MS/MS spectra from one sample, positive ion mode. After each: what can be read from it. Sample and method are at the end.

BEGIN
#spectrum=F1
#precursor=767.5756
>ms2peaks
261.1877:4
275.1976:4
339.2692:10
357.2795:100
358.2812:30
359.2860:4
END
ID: Ion formula probably C48H79O7+. This spectrum alone may not be enough to confirm it. Elutes at 11.0 min.

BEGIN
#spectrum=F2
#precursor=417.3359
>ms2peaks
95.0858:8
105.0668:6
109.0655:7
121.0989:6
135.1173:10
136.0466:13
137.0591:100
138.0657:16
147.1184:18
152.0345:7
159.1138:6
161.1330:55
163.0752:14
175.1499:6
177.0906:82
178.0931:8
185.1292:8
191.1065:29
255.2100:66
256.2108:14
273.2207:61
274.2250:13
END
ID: Small ions: 138.0657 C6H8N3O+, 95.0858 C7H11+. Elutes at 10.1 min.

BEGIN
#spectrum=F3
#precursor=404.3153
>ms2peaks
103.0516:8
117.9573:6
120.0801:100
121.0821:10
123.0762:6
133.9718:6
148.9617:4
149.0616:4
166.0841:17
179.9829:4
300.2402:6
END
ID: Small ions: 120.0801 C8H10N+. Possible markers: 120.0801 (phenylalanine immonium). Candidate ion formulas, none certain: C22H46NO3S+ (score 0.18, explains 32%). Elutes at 9.8 min.

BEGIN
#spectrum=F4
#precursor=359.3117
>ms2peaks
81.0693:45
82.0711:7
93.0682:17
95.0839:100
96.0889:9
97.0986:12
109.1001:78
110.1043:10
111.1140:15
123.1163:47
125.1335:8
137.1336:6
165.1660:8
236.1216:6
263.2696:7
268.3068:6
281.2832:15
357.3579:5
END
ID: Small ions: 123.1163 C9H15+, 81.0693 C6H9+. Elutes at 9.8 min.

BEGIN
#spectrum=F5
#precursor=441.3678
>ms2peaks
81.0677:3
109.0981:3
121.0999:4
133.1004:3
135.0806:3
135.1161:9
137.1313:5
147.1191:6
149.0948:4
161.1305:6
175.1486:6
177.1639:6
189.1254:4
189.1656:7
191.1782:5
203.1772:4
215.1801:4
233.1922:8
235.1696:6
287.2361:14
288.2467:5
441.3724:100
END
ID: Ion C30H49O2+, likely [M+H]+ of C30H48O2; structure open. Elutes at 11.2 min.

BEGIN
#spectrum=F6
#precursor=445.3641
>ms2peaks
149.0946:5 "C10H13O+"
164.0836:21
165.0905:100 "C10H13O2+"
166.0924:6
177.0913:8 "C11H13O2+"
191.1059:7 "C12H15O2+"
203.1075:8
205.1216:15 "C13H17O2+"
219.1388:4
428.3640:32 "C29H48O2+•"
429.3702:7
END
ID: The ion is C29H49O3+. Likely class: Prenol lipids. A better scan would help confirm this. Confidence 0.98. Elutes at 11.2 min.

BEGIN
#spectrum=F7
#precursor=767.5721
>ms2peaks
215.1772:7
309.2577:12 "C23H33+"
337.2508:9 "C24H33O+"
339.2670:5 "C24H35O+"
355.2621:39 "C24H35O2+"
356.2670:13
357.2778:100 "C24H37O2+"
358.2819:23
373.2690:9
729.5432:9
730.5437:6
END
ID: Ion C48H79O7+, likely [M+H]+ of C48H78O7; structure open. Likely class: Steroids and steroid derivatives. Confidence 0.75. Elutes at 10.6 min.
Candidates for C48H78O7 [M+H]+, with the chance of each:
- 0.11 CC(CCC(=O)OC1CCC2(C)C(CCC3C2CC(O)C2(C)C(C(C)CCC(=O)O)CCC32)C1)C1CCC2C3CCC4CC(O)CCC4(C)C3CC(O)C12C
- 0.05 CC(CCC(=O)OC1CCC2(C)C(C1)CC(O)C1C2CCC2(C)C(C(C)CCC(=O)O)CCC12)C1CCC2C3C(O)CC4CC(O)CCC4(C)C3CCC12C
- 0.84 something else

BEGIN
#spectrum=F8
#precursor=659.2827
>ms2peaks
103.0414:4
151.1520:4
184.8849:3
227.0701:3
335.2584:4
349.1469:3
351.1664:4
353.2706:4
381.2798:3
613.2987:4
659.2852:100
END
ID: Ion formula probably C33H50NaO8P2+. Another ion of the same compound would help confirm this. Elutes at 9.7 min.

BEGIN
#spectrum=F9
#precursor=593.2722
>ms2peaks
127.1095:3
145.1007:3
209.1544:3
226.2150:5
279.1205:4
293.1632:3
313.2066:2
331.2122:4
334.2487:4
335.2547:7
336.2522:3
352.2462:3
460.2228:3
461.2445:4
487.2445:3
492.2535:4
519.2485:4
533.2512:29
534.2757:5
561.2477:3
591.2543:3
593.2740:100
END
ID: Losses from the precursor: CH4O to 561.2477. Small ions: 145.1007 C11H13+. Elutes at 9.7 min.

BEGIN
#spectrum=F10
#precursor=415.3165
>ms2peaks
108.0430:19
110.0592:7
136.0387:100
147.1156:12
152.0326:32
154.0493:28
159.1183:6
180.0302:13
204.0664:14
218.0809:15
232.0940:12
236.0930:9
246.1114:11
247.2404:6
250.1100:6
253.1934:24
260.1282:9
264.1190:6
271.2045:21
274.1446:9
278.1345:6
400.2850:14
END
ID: The ion is C27H43O3+. A better scan would help confirm this. Some main peaks are unassigned, so the spectrum may be mixed. Elutes at 10.0 min.

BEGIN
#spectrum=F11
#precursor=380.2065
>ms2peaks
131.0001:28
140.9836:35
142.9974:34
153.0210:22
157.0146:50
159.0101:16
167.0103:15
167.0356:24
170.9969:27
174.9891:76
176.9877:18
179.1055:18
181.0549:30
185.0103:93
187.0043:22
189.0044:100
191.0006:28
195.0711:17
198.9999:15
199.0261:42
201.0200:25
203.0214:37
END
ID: Reads as metal adduct ion. Confidence 0.60. Elutes at 10.2 min.

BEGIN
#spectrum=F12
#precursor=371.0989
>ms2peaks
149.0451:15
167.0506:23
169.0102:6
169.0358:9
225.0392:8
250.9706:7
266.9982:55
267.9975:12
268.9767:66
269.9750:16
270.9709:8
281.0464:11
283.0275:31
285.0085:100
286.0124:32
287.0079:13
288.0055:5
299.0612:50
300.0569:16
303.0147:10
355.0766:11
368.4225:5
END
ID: Reads as siloxane background ion. Confidence 0.95. Elutes at 10.0 min.

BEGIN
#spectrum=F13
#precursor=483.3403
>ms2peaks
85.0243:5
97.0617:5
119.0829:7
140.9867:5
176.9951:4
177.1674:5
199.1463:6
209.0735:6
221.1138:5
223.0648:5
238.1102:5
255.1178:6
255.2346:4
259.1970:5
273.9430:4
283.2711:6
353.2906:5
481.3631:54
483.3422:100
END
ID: Ion formula probably C29H48NaO4+. Another ion of the same compound would help confirm this. Elutes at 10.3 min.

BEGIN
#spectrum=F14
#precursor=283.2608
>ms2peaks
81.0685:28
91.0523:23
93.0691:100 "C7H9+"
95.0843:67 "C7H11+"
97.0642:43 "C6H9O+"
97.1008:41 "C7H13+"
102.0899:13
105.0689:12 "C8H9+"
107.0851:100 "C8H11+"
108.0906:16
109.1002:46 "C8H13+"
111.0762:35
121.0999:76 "C9H13+"
122.1073:16
123.1165:16 "C9H15+"
125.0956:15 "C8H13O+"
135.1163:92 "C10H15+"
139.1098:21
149.1318:41 "C11H17+"
163.1497:22
177.1635:23
191.1794:26
END
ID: Ion C18H35O2+, likely [M+H]+ of C18H34O2; structure open. Likely class: Fatty Acyls. Confidence 0.86. Elutes at 10.2 min.

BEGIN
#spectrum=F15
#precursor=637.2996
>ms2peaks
147.1164:11 "C11H15+"
239.0443:9 "C4H17O7P2+"
337.0232:47 "C11H15O8P2+"
338.0259:6
393.0858:56 "C15H23O8P2+"
394.0876:9
469.1162:11 "C21H27O8P2+"
525.1785:48 "C25H35O8P2+"
526.1833:12
581.2420:100 "C29H43O8P2+ loss of C4H8"
582.2441:33
583.2448:6
637.3016:22 "precursor"
END
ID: Ion formula probably C33H51O8P2+. Confidence 0.58. Elutes at 9.7 min.
Candidates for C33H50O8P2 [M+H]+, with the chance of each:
- 0.29 CC(C)(C)c1ccc(OP2(=O)OCC3(CO2)COP(=O)(Oc2ccc(C(C)(C)C)cc2C(C)(C)C)OC3)c(C(C)(C)C)c1
- 0.71 something else

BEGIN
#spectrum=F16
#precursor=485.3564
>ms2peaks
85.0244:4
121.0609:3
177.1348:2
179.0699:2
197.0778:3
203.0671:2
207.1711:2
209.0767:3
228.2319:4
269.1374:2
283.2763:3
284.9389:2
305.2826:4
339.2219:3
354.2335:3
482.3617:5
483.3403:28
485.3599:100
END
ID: Ion formula probably C29H50NaO4+. Another ion of the same compound would help confirm this. Elutes at 10.3 min.

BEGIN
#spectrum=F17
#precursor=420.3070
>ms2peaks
108.0431:16 "C6H6NO+"
110.0578:9
136.0384:100 "C7H6NO2+"
137.0417:6
154.0496:12 "C7H8NO3+"
376.3185:5 "C24H42NO2+ loss of CO2"
402.2985:15 "C25H40NO3+ loss of H2O"
420.3107:55 "precursor"
END
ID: Likely 2-hydroxy-5-(octadecanoylamino)benzoic acid, CCCCCCCCCCCCCCCCCC(=O)Nc1ccc(O)c(C(=O)O)c1 or a close isomer (C25H41NO4, [M+H]+). Likely class: Benzene and substituted derivatives. Confidence 0.76. Elutes at 10.9 min.
Candidates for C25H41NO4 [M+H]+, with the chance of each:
- 0.76 2-hydroxy-5-(octadecanoylamino)benzoic acid, CCCCCCCCCCCCCCCCCC(=O)Nc1ccc(O)c(C(=O)O)c1
- 0.24 something else

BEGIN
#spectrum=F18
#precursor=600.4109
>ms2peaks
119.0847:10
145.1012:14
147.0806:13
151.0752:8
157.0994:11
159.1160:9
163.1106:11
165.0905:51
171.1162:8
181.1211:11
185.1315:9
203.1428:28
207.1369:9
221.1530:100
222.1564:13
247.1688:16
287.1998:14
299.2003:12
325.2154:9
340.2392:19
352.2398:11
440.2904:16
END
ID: Small ions: 171.1162 C13H15+, 159.1160 C12H15+, 151.0752 C9H11O2+, 145.1012 C11H13+, 119.0847 C9H11+. Elutes at 10.5 min.

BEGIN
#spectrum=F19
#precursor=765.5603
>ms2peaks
245.1531:7 "C16H21O2+"
247.1681:4 "C16H23O2+"
261.1854:4
309.2569:22 "C23H33+"
310.2594:5
337.2521:18 "C24H33O+"
339.2680:4 "C24H35O+"
355.2629:76 "C24H35O2+"
356.2659:20
357.2785:100 "C24H37O2+"
358.2808:20
373.2744:18
374.2792:5
729.5413:17 "C48H73O5+ loss of 2 H2O"
730.5474:11
END
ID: Ion formula probably C48H77O7+. Confidence 0.51. Elutes at 10.6 min.
Candidates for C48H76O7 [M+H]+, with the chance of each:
- 0.15 CC(CCC(=O)OC1CCC2(C)C(CCC3C2CC(O)C2(C)C(C(C)CCC(=O)O)CCC32)C1)C1CCC2C3CCC4CC(O)CCC4(C)C3CC(=O)C12C
- 0.85 something else

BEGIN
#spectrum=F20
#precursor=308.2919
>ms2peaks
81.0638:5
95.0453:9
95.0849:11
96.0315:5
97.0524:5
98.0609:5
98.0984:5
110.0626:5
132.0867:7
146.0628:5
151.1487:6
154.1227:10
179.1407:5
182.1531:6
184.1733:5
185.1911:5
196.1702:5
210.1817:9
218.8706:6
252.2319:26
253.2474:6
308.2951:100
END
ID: Ion C20H38NO+, likely [M+H]+ of C20H37NO; structure open. Elutes at 10.0 min.

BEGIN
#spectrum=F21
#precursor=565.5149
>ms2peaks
95.0839:10
107.0841:10
109.0995:12
111.1154:12
121.1008:20 "C9H13+"
123.1152:11
135.1155:43 "C10H15+"
139.1105:12 "C9H15O+"
149.1311:32 "C11H17+"
153.1261:15 "C10H17O+"
163.1475:20 "C12H19+"
167.1423:14 "C11H19O+"
177.1635:15 "C13H21+"
181.1593:9
191.1778:11 "C14H23+"
195.1750:11
205.1945:9 "C15H25+"
247.2414:56 "C18H31+"
248.2456:9
265.2523:100 "C18H33O+"
266.2561:19
529.4976:11 "C36H65O2+ loss of 2 H2O"
END
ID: Ion formula probably C36H69O4+. This spectrum alone may not be enough to confirm it. Confidence 0.57. Elutes at 10.2 min.

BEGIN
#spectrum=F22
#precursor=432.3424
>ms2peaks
95.0890:4
120.0796:100 "C8H10N+"
121.0839:14
131.0847:4 "C10H11+"
137.1325:6 "C10H17+"
151.0747:16 "C9H11O2+"
161.0989:9
165.0936:7
166.0850:13 "C9H12NO2+"
167.0905:8
197.0072:4
END
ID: [M+H]+ of C27H45NO3; a weak lead is N-Stearoyl phenylalanine, CCCCCCCCCCCCCCCCCC(=O)NC(Cc1ccccc1)C(=O)O or something close to it. Likely class: Carboxylic acids and derivatives. Confidence 0.60. Elutes at 11.1 min.
Candidates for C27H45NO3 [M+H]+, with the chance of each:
- 0.60 N-Stearoyl phenylalanine, CCCCCCCCCCCCCCCCCC(=O)NC(Cc1ccccc1)C(=O)O
- 0.40 something else

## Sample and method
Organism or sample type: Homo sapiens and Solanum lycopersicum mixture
MS platform: maXis
Study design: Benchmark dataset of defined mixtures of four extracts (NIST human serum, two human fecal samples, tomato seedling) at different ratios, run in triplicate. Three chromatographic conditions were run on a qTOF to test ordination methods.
Serum percent: 20
Material: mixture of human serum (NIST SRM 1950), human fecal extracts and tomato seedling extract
Extract: 70/30 methanol/water, SPE Oasis HLB
Title: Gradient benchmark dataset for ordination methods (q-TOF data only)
